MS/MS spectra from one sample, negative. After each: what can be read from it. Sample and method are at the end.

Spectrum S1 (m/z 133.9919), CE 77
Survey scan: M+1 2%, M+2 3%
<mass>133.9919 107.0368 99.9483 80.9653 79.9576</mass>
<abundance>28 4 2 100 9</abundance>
Likely 2-cyanoethanesulfonic acid, N#CCCS(=O)(=O)O (C3H5NO3S, [M-H]-). Likely class: Organic sulfonic acids and derivatives. (p = 0.78). Eluted at 2.6 min.
Fragment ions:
  80.9653: HO3S- (loss of C3H3N)
  133.9919: C3H4NO3S- precursor
Ranked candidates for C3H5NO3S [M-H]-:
  0.78 2-cyanoethanesulfonic acid, N#CCCS(=O)(=O)O
  0.22 other

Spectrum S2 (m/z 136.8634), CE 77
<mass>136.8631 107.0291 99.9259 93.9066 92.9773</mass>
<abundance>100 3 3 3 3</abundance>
Reads as inorganic or metal-containing ion. This scan alone may not settle the call. (p = 0.78). Eluted at 2.6 min.

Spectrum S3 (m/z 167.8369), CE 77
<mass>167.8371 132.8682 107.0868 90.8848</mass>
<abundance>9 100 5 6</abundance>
Reads as inorganic or metal-containing ion. This scan alone may not settle the call. (p = 0.78). Eluted at 2.5 min.

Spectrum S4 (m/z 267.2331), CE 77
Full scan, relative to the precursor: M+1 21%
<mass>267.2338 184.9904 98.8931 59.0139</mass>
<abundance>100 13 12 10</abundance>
Best ion formula, uncertain: C17H31O2-. This scan alone may not settle the call. Eluted at 2.5 min.

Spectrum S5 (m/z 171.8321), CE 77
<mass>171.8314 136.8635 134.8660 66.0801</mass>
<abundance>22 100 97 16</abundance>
Reads as inorganic or metal-containing ion. This scan alone may not settle the call. (p = 0.78). Eluted at 2.5 min.

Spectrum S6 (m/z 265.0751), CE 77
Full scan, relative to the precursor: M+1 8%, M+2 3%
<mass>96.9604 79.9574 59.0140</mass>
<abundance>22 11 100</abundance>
Ion C10H17O6S-, likely [M-H]- of C10H18O6S; structure open. This scan alone may not settle the call. (p = 0.73). Eluted at 2.6 min.
Fragment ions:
  59.0140: C2H3O2-
  96.9604: HO4S-

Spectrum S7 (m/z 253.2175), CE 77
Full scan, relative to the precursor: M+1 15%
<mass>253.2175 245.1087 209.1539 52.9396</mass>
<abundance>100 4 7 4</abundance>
The ion is C16H29O2-. This scan alone may not settle the call. Eluted at 2.6 min.

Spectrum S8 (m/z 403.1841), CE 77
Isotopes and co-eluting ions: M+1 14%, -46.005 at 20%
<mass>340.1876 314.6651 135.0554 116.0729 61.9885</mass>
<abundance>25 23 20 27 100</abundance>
Tentative formulas, best first: C16H27N4O8- 0.08. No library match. Eluted at 2.6 min.

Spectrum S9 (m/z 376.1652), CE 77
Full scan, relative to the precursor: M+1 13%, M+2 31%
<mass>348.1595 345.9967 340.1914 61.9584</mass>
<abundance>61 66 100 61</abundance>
The ion is C16H27ClN3O5-. Another ion of the same compound would help confirm this. Much of the strong signal is not assigned to this ion. Eluted at 2.6 min.

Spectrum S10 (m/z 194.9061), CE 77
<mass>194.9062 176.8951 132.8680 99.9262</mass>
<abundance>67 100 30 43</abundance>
Reads as inorganic or metal-containing ion. This scan alone may not settle the call. (p = 0.78). Eluted at 2.6 min.

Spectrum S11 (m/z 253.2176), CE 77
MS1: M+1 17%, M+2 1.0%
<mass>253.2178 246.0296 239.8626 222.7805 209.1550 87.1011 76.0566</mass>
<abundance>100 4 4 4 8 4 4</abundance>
The ion is C16H29O2-. Possibly formed in the source. Eluted at 2.6 min.

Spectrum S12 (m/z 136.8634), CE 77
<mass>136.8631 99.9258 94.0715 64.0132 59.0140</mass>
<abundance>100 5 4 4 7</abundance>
Reads as inorganic or metal-containing ion. This scan alone may not settle the call. (p = 0.78). Eluted at 2.6 min.

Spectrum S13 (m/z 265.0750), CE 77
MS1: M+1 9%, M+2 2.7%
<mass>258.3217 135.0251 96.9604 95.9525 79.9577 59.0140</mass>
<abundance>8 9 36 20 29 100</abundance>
The ion is C10H17O6S-. This scan alone may not settle the call. (p = 0.94). Eluted at 2.6 min.
Fragment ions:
  59.0140: C2H3O2-
  96.9604: HO4S-

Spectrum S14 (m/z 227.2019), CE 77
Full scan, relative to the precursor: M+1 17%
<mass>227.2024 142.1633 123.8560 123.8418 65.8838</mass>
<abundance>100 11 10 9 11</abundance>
The ion is C14H27O2-. Possibly formed in the source. Eluted at 2.6 min.

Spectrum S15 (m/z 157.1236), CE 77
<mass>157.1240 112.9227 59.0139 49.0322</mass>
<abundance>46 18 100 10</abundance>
Ion C9H17O2-, likely [M-H]- of C9H18O2; structure open. (p = 0.89) The spectrum may be mixed. Eluted at 2.6 min.
Fragment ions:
  59.0139: C2H3O2- (loss of C7H14)
  157.1240: C9H17O2- precursor
Ranked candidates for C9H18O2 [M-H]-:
  0.28 Heptyl acetate, CCCCCCCOC(C)=O
  0.72 other

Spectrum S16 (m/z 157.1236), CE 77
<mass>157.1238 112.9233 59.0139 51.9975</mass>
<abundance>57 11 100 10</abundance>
Ion C9H17O2-, likely [M-H]- of C9H18O2; structure open. (p = 0.87) The spectrum may be mixed. Eluted at 2.5 min.
Fragment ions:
  59.0139: C2H3O2- (loss of C7H14)
  157.1238: C9H17O2- precursor
Ranked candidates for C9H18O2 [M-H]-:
  0.28 Heptyl acetate, CCCCCCCOC(C)=O
  0.72 other

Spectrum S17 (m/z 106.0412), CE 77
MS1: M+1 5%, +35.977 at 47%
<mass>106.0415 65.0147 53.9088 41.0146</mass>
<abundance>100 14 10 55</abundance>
Ion C5H4N3-, likely [M-H]- of C5H5N3; structure open. (p = 0.87). Eluted at 2.5 min.
Fragment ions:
  65.0147: C3HN2- (loss of C2H3N)
  106.0415: C5H4N3- precursor

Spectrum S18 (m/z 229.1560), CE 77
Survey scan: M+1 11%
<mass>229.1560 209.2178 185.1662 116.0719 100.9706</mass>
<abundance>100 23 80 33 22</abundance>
Ion C11H21N2O3-, likely [M-H]- of C11H22N2O3; structure open. Likely class: Carboxylic acids and derivatives. (p = 0.89). Eluted at 2.6 min.
Fragment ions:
  116.0719: C5H10NO2-
  185.1662: C10H21N2O- (loss of CO2)
  229.1560: C11H21N2O3- precursor
Ranked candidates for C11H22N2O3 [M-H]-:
  0.30 Leucylvaline, CC(C)CC(N)C(=O)NC(C(=O)O)C(C)C
  0.09 H-Ile-Val-OH, CCC(C)C(N)C(=O)NC(C(=O)O)C(C)C
  0.08 Valylleucine, CC(C)CC(NC(=O)C(N)C(C)C)C(=O)O
  0.53 other

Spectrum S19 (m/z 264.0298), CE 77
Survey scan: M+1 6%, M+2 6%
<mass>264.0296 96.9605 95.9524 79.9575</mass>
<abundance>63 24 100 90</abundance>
Likely Avibactam, NC(=O)C1CCC2CN1C(=O)N2OS(=O)(=O)O (C7H11N3O6S, [M-H]-). (p = 0.80). Eluted at 2.6 min.
Fragment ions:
  96.9605: HO4S- hydrogen sulfate
  264.0296: C7H10N3O6S- precursor
Ranked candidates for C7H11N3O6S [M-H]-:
  0.80 Avibactam, NC(=O)C1CCC2CN1C(=O)N2OS(=O)(=O)O
  0.20 other

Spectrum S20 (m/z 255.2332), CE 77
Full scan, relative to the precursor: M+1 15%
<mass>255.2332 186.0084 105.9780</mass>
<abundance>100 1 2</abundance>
Best ion formula, uncertain: C16H31O2-. This scan alone may not settle the call. Eluted at 2.7 min.

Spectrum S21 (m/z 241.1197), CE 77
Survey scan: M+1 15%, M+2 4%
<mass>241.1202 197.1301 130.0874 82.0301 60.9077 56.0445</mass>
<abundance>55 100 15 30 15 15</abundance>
Ion C11H17N2O4-, likely [M-H]- of C11H18N2O4; structure open. (p = 0.87). Eluted at 2.7 min.
Fragment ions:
  82.0301: C4H4NO-
  130.0874: C6H12NO2-
  197.1301: C10H17N2O2- (loss of CO2)
  241.1202: C11H17N2O4- precursor
Ranked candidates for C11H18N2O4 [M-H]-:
  0.48 Pyroglutamylleucine, CC(C)CC(NC(=O)C1CCC(=O)N1)C(=O)O
  0.05 PyroglutamylIsoleucine, CCC(C)C(NC(=O)C1CCC(=O)N1)C(=O)O
  0.47 other

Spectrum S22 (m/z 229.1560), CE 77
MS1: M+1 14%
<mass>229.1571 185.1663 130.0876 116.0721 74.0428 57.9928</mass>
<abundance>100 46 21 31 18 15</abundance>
Ion C11H21N2O3-, likely [M-H]- of C11H22N2O3; structure open. Likely class: Carboxylic acids and derivatives. (p = 0.90). Eluted at 2.5 min.
Fragment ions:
  57.9928: CNO2-
  116.0721: C5H10NO2-
  130.0876: C6H12NO2- (loss of C5H9NO)
  185.1663: C10H21N2O- (loss of CO2)
  229.1571: C11H21N2O3- precursor
Ranked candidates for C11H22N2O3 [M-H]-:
  0.30 Valylleucine, CC(C)CC(NC(=O)C(N)C(C)C)C(=O)O
  0.13 Leucylvaline, CC(C)CC(N)C(=O)NC(C(=O)O)C(C)C
  0.06 H-Ile-Val-OH, CCC(C)C(N)C(=O)NC(C(=O)O)C(C)C
  0.04 ValylIsoleucine, CCC(C)C(NC(=O)C(N)C(C)C)C(=O)O
  0.47 other

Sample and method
Source: Escherichia coli
Acquired on: Thermo Orbitrap Exploris 240
Time: 2 h
Dose: 4x MIC
Material: bacterial cell pellet
Strain: clinical isolate
Data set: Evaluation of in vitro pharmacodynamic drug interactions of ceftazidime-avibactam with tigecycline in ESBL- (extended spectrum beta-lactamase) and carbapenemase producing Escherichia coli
